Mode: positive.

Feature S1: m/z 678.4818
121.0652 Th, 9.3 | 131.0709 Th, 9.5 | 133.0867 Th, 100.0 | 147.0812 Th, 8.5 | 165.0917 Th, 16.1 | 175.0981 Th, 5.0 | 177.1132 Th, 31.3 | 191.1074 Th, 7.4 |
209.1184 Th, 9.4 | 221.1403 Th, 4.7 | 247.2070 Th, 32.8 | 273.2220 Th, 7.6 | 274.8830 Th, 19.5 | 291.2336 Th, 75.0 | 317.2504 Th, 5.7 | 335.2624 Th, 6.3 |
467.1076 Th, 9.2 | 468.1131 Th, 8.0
Tentatively CCCCCCCCCc1ccc(OCCOCCOCCOCCOCCOCCOCCOCCOCCOCCO)cc1 or a related isomer (C35H64O11, [M+NH4]+). Class: Phenol ethers. (p = 0.52). Observed at 393 s.
Peaks:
  121.0652: C8H9O+
  131.0709: C6H11O3+
  133.0867: C6H13O3+
  147.0812: C10H11O+
  165.0917: C10H13O2+
  175.0981: C8H15O4+
  177.1132: C8H17O4+
  191.1074: C12H15O2+
  209.1184: C12H17O3+
  221.1403: C10H21O5+
  247.2070: C17H27O+
  273.2220: C19H29O+
  291.2336: C19H31O2+
Possible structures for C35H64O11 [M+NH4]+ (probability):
  CCCCCCCCCc1ccc(OCCOCCOCCOCCOCCOCCOCCOCCOCCOCCO)cc1 (0.34)
  CC(C)CC(C)CC(C)c1ccc(OCCOCCOCCOCCOCCOCCOCCOCCOCCOCCO)cc1 (0.06)
  CCC(C)CCC(CC)c1ccc(OCCOCCOCCOCCOCCOCCOCCOCCOCCOCCO)cc1 (0.06)
  CCCCCCC(C)(C)c1ccc(OCCOCCOCCOCCOCCOCCOCCOCCOCCOCCO)cc1 (0.04)
  CC(C)CCCCCCc1ccc(OCCOCCOCCOCCOCCOCCOCCOCCOCCOCCO)cc1 (0.03)
  other (0.47)

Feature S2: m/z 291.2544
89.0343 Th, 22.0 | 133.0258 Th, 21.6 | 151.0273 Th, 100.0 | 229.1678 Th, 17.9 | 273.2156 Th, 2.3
The ion is C16H35O4+. A better scan would help confirm this. Much of the strong signal is not assigned to this ion. Observed at 398 s.

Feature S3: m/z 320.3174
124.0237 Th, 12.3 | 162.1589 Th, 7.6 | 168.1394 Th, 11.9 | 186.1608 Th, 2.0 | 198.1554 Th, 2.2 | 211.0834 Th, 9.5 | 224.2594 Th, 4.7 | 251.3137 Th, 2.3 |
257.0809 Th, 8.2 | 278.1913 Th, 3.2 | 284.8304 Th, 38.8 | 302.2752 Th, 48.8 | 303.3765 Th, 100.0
Tentative composition C18H42NO3+. This ion alone may not settle the call. Much of the strong signal is not assigned to this ion. Observed at 400 s.

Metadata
Species: Homo sapiens
Acquired on: LTQ Orbitrap Velos
Study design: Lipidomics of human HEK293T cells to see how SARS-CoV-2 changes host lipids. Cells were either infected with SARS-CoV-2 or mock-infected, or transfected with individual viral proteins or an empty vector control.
Material: cells
Strain: HEK293T
Time: 48 h
Treatment: viral protein orf7b plasmid
Dataset: A global lipid map reveals host dependency factors conserved across SARS-CoV-2 variants
Accession: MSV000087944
